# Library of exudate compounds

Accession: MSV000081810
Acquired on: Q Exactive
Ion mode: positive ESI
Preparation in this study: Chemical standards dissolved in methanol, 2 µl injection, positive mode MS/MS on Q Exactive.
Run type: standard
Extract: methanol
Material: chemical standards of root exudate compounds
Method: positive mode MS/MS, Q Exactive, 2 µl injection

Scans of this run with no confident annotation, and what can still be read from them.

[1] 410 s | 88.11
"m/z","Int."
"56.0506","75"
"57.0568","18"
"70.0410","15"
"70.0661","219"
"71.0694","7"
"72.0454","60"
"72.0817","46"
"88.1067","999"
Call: Not annotated.

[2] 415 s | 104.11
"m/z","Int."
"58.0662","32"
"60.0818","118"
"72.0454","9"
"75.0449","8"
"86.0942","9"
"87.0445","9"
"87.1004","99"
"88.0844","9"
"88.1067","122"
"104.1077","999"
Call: No annotation.

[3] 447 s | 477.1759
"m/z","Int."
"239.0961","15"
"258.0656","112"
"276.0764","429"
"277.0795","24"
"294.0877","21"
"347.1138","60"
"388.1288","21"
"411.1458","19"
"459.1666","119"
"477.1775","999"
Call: Unknown.

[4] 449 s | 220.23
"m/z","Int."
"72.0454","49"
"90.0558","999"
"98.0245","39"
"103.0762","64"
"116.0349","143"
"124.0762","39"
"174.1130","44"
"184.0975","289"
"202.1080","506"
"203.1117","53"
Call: No annotation.

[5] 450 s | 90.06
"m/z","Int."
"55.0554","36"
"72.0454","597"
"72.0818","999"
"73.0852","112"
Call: No annotation.

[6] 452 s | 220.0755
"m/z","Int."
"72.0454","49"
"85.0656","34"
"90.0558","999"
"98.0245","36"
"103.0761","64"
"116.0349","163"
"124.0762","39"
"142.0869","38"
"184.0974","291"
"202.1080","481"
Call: Low-mass fragments fit 116.0349 C4H6NO3+, 103.0761 C5H11O2+, 90.0558 C3H8NO2+.

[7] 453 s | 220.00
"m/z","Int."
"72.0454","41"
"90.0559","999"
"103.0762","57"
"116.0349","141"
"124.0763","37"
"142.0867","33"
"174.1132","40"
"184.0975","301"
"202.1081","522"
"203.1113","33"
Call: Low-mass fragments fit 116.0349 C4H6NO3+.

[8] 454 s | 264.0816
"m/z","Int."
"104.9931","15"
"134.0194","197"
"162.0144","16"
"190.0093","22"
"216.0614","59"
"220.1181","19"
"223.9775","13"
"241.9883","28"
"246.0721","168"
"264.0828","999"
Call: Unknown.

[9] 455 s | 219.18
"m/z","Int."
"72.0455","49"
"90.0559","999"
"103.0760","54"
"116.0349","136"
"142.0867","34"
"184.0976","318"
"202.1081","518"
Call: Unassigned.

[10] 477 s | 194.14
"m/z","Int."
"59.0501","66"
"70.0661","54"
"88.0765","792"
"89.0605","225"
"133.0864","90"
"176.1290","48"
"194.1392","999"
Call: Low-mass fragments fit 133.0864 C6H13O3+, 89.0605 C4H9O2+, 88.0765 C4H10NO+, 59.0501 C3H7O+.

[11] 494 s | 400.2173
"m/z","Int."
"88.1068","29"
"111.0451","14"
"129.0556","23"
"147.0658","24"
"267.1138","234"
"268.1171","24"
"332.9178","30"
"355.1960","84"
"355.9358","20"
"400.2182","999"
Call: Low-mass fragments fit 129.0556 C6H9O3+, 111.0451 C6H7O2+.

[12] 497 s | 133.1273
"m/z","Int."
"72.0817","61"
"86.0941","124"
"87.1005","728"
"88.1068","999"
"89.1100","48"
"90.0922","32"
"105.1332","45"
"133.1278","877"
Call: Unassigned.

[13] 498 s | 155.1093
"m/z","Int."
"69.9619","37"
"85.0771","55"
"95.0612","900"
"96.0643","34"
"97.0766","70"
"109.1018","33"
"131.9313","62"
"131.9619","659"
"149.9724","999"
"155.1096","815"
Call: No annotation.

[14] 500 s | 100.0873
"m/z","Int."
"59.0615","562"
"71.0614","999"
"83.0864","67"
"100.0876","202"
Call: Low-mass fragments fit 83.0864 C6H11+, 71.0614 C3H7N2+.

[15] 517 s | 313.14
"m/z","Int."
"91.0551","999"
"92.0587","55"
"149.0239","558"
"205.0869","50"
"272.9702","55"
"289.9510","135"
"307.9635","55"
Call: Low-mass fragments fit 91.0551 C7H7+.
